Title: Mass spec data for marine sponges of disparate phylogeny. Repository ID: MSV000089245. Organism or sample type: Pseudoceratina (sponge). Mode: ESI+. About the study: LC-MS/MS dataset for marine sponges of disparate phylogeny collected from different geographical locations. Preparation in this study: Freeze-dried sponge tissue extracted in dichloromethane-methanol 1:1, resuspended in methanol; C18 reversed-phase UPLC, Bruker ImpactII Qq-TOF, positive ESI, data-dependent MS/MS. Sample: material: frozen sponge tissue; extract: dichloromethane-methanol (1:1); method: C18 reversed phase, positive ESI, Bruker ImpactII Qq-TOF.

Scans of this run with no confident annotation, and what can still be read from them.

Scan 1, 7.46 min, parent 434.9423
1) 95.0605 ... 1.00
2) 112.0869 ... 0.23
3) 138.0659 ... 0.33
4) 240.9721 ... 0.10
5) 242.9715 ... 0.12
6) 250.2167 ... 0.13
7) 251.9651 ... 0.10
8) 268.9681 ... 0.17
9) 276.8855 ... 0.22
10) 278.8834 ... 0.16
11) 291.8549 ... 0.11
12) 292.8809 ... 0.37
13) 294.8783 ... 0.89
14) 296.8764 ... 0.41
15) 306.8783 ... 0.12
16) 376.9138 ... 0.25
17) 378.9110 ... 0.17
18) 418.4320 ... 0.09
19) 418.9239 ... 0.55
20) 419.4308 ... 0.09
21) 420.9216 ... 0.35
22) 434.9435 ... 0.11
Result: Likely inorganic or metal-containing ion. Confidence 0.80.

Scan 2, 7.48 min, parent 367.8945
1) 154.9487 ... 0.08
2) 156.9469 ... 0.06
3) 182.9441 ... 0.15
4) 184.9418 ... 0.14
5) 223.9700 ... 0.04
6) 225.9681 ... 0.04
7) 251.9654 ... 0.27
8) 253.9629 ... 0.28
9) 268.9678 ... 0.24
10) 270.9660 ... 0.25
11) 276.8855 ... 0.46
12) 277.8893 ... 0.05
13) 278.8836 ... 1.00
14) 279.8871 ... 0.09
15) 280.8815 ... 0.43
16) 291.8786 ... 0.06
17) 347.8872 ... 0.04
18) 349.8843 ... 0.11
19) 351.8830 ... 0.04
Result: Likely inorganic or metal-containing ion. Confidence 0.80.

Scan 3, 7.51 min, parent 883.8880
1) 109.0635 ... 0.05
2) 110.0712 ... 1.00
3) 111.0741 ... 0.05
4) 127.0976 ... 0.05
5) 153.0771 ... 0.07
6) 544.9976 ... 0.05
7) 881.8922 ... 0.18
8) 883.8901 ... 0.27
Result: Small ions: 153.0771 C6H9N4O+, 110.0712 C5H8N3+. Often a marker: 110.0712 (histidine immonium); isomers are possible. Formula: undetermined. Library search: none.

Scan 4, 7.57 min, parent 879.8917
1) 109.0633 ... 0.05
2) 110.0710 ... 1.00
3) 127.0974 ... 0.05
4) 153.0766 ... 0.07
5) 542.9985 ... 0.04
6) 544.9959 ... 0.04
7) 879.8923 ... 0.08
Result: Small ions: 153.0766 C6H9N4O+, 110.0710 C5H8N3+. Often a marker: 110.0710 (histidine immonium); isomers are possible. Formula: undetermined. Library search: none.

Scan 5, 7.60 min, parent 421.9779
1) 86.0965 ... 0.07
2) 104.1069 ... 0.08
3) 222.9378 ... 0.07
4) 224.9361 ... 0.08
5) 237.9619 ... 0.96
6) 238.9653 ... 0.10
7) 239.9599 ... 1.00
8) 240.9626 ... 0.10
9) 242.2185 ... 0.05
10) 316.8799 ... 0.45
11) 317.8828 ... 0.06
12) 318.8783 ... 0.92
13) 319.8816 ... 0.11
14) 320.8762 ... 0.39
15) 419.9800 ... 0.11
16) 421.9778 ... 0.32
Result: Likely inorganic or metal-containing ion. Confidence 0.80.

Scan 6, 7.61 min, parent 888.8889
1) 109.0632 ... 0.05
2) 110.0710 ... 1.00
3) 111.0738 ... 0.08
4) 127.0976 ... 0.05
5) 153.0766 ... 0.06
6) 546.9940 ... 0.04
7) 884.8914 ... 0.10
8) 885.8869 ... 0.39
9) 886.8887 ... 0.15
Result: Small ions: 153.0766 C6H9N4O+, 110.0710 C5H8N3+. Often a marker: 110.0710 (histidine immonium); isomers are possible. Formula: undetermined. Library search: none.

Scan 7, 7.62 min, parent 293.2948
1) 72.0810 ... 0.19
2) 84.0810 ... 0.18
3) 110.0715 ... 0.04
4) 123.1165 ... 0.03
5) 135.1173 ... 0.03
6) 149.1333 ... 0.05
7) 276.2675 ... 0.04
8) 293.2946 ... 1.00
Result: Tentatively CC(C)=CCCC(C)=CCCC(C)=CCNCCCCN (C19H36N2, [M+H]+). Confidence 0.63.
Fragment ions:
  m/z 293.2946 C19H37N2+ (precursor)
  m/z 276.2675 C19H34N+ (NH3 lost)
  m/z 149.1333 C11H17+
  m/z 135.1173 C10H15+
  m/z 123.1165 C9H15+
  m/z 84.0810 C5H10N+
  m/z 72.0810 C4H10N+
Structure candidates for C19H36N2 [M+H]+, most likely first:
  CC(C)=CCCC(C)=CCCC(C)=CCNCCCCN (63%)
  something else (37%)

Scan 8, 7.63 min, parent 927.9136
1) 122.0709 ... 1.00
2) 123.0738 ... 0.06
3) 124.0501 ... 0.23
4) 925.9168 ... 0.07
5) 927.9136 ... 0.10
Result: Small ions: 124.0501 C5H6N3O+, 122.0709 C6H8N3+. Formula: undetermined. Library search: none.

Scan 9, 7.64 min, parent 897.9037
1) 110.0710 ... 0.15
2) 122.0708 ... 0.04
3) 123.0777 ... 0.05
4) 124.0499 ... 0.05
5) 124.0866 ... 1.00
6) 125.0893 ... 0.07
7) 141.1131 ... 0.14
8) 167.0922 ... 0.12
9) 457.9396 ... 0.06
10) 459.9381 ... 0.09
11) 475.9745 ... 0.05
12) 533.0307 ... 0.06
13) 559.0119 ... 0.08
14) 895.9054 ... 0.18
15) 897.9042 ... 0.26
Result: Small ions: 167.0922 C7H11N4O+, 141.1131 C6H13N4+, 124.0866 C6H10N3+, 124.0499 C5H6N3O+, 110.0710 C5H8N3+. Formula: undetermined. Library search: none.

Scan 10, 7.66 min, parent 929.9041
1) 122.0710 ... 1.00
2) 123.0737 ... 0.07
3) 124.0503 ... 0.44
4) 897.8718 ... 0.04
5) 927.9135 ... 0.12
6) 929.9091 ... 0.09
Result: Small ions: 124.0503 C5H6N3O+, 122.0710 C6H8N3+. Formula: undetermined. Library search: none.

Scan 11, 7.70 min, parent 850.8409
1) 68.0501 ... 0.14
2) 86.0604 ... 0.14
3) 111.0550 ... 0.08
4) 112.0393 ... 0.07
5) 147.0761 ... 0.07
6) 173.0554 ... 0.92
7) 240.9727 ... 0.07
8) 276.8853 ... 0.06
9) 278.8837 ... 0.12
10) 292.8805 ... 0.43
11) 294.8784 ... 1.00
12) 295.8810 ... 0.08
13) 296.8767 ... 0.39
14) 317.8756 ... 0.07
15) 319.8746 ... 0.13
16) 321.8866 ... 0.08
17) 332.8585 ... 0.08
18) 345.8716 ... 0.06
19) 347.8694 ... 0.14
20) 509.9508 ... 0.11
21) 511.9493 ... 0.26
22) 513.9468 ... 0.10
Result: Small ions: 173.0554 C6H9N2O4+, 147.0761 C5H11N2O3+, 112.0393 C5H6NO2+, 111.0550 C5H7N2O+, 86.0604 C4H8NO+. Formula: undetermined. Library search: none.

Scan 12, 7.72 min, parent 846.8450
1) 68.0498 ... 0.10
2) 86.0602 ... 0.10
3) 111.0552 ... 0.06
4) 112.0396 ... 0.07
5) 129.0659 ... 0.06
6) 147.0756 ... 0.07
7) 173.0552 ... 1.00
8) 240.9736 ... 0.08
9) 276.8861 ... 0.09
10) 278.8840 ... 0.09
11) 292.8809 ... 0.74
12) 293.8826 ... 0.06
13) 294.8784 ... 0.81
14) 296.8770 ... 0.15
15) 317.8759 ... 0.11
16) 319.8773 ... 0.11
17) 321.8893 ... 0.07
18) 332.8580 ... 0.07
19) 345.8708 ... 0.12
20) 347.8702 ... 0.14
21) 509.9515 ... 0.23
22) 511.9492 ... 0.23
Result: Small ions: 173.0552 C6H9N2O4+, 129.0659 C5H9N2O2+, 112.0396 C5H6NO2+, 111.0552 C5H7N2O+, 86.0602 C4H8NO+, 68.0498 C4H6N+. Formula: undetermined. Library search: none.

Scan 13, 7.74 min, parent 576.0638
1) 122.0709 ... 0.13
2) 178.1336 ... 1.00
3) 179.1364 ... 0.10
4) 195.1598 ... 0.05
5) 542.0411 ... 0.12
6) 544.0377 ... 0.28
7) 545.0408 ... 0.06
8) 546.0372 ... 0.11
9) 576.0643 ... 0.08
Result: Precursor loses CH4O to 544.0377. Small ions: 122.0709 C6H8N3+. Formula: undetermined. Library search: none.

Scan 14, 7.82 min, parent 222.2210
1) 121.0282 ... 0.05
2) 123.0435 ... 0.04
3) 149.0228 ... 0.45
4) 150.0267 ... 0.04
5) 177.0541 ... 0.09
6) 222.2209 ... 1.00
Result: Ion formula probably C15H28N+. A better scan would help confirm this.

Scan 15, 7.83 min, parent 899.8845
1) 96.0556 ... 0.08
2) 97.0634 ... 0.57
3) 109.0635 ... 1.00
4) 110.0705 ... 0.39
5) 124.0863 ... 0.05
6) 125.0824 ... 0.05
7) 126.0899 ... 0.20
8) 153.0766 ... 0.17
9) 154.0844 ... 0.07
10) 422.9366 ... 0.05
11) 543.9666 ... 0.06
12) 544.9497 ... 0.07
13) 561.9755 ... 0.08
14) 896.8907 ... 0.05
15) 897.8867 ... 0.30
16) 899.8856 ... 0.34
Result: Small ions: 153.0766 C6H9N4O+, 125.0824 C5H9N4+, 96.0556 C4H6N3+. Formula: undetermined. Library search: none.
